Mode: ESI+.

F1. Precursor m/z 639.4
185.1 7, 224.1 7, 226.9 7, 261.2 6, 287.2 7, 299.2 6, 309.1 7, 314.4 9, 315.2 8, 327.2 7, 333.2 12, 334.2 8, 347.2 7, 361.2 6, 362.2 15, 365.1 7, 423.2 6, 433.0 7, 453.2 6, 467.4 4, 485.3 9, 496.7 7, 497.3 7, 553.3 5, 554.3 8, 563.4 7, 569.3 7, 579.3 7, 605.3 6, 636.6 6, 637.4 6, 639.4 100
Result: Tentatively Nonoxynol-9, CCCCCCCCCc1ccc(OCCOCCOCCOCCOCCOCCOCCOCCOCCO)cc1 or a related isomer (C33H60O10, [M+Na]+). Another ion of the same compound would help confirm this. RT = 6.2 min

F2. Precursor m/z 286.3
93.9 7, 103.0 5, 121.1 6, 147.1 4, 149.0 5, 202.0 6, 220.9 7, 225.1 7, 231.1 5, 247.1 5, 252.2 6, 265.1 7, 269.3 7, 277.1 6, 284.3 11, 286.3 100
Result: Tentative composition C18H40NO+. This scan alone may not settle the call. RT = 8.4 min

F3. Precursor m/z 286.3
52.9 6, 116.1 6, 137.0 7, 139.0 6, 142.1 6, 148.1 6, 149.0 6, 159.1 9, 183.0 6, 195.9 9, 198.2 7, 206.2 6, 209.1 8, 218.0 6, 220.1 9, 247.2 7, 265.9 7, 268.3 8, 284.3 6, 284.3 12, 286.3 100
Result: Tentative composition C18H40NO+. This scan alone may not settle the call. RT = 7.3 min

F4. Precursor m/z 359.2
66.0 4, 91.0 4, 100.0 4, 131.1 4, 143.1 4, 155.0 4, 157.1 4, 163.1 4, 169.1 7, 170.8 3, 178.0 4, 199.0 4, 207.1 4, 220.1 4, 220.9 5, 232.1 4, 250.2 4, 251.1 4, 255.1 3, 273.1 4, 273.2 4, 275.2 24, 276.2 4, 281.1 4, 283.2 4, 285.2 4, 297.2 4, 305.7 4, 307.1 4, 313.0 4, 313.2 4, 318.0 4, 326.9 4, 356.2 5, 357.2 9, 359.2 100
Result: Tentative composition C22H31O4+. This scan alone may not settle the call. RT = 5.2 min

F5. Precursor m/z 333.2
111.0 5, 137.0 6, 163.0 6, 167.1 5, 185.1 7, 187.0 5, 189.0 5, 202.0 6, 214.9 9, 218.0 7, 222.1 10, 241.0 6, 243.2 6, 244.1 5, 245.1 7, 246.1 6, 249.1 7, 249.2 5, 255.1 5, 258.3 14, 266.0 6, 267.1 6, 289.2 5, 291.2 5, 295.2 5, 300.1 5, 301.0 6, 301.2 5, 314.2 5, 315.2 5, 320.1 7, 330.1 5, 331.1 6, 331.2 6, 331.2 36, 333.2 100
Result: Tentative composition C18H30NaO4+. This scan alone may not settle the call. RT = 5.8 min

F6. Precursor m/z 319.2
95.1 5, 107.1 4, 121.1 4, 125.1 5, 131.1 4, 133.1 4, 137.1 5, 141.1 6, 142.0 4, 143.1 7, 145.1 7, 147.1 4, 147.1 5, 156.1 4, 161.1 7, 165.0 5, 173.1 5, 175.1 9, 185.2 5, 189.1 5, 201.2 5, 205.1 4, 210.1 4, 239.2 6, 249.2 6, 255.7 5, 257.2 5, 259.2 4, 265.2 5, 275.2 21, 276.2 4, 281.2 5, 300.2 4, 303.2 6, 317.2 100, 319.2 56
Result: Tentative composition C20H31O3+. This scan alone may not settle the call. RT = 7.4 min

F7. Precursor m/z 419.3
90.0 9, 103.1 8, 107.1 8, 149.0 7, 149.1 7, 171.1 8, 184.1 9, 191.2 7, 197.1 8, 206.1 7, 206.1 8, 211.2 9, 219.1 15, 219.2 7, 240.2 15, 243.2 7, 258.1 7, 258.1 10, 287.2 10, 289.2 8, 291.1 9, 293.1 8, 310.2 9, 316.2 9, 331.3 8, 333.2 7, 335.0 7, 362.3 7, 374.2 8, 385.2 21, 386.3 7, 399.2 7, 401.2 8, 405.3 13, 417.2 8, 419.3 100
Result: Composition C23H40NaO5+; not identified further. Another ion of the same compound would help confirm this. RT = 6.4 min

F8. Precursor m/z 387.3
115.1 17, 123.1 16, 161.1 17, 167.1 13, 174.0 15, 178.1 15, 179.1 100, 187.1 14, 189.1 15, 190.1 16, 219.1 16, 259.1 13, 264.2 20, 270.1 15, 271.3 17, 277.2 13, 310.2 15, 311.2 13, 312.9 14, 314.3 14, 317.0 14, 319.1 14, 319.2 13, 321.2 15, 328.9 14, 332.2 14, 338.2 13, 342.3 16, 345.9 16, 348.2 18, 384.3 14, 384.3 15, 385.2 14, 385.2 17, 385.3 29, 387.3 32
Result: Tentative composition C24H35O4+. This scan alone may not settle the call. RT = 8.2 min

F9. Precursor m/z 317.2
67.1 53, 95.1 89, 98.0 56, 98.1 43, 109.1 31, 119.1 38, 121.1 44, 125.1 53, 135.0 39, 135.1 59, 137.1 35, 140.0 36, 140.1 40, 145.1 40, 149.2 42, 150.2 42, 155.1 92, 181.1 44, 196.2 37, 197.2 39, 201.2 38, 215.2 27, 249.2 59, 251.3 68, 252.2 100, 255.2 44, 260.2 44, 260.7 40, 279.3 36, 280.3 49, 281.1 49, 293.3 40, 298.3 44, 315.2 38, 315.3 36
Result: Tentative composition C20H29O3+. This scan alone may not settle the call. RT = 7.4 min

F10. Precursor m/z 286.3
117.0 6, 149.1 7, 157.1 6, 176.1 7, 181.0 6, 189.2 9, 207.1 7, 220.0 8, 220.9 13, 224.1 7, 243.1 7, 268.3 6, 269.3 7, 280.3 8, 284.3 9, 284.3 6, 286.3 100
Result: Composition C18H40NO+; not identified further. This scan alone may not settle the call. RT = 7.9 min

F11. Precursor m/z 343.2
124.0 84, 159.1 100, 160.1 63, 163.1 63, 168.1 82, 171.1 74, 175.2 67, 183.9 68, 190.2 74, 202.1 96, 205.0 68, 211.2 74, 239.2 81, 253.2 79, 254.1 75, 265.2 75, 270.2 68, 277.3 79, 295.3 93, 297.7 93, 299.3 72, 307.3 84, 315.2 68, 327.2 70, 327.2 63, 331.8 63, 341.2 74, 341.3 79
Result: Tentative composition C22H31O3+. This scan alone may not settle the call. RT = 7.5 min

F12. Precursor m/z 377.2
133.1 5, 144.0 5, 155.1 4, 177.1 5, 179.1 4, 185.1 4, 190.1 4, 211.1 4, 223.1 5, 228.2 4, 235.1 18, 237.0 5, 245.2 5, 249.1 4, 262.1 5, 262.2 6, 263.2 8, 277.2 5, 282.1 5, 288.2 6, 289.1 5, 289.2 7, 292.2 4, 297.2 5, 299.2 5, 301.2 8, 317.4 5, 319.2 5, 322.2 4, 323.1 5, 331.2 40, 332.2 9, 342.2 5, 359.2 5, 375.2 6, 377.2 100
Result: Tentative composition C22H33O5+. This scan alone may not settle the call. RT = 5.1 min

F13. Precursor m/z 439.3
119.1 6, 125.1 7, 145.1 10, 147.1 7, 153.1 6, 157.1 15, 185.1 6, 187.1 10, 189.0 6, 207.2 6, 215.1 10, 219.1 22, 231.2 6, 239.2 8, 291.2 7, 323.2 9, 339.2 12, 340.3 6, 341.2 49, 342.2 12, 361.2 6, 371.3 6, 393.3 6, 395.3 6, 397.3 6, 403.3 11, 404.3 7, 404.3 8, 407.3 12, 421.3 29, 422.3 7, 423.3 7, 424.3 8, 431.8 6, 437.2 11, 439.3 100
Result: Tentative composition C29H43O3+. RT = 5.6 min

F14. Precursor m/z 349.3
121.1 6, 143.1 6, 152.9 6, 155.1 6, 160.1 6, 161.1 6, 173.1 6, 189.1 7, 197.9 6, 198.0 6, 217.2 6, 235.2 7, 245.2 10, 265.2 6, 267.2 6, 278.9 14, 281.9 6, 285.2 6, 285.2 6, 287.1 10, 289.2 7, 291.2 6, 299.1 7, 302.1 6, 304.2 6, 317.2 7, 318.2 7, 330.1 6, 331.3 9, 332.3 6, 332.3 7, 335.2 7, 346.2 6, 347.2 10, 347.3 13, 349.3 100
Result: Tentative composition C22H37O3+. This scan alone may not settle the call. RT = 8.3 min

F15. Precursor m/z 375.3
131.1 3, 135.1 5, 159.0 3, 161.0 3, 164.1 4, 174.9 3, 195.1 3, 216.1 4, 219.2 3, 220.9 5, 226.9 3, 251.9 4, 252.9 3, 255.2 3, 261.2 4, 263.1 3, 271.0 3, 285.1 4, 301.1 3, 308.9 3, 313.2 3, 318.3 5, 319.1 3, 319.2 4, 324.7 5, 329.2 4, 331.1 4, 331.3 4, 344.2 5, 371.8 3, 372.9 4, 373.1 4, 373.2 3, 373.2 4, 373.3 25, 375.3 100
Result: Tentative composition C22H40NaO3+. Another ion of the same compound would help confirm this. RT = 8.6 min

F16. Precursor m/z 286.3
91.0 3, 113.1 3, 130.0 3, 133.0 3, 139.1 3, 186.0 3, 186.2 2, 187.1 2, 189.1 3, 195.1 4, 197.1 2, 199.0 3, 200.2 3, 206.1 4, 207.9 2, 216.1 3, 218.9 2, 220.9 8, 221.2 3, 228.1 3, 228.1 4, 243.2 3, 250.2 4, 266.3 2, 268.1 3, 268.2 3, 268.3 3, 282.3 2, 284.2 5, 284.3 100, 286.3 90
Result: Tentative composition C18H40NO+. This scan alone may not settle the call. RT = 8.9 min

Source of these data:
Source: Cyanobacteria
MS platform: maXis
Preparation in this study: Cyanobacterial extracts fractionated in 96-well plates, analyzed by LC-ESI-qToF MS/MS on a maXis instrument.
Method: LC-ESI-qToF MS/MS, maXis
Title: Cyanobacteria
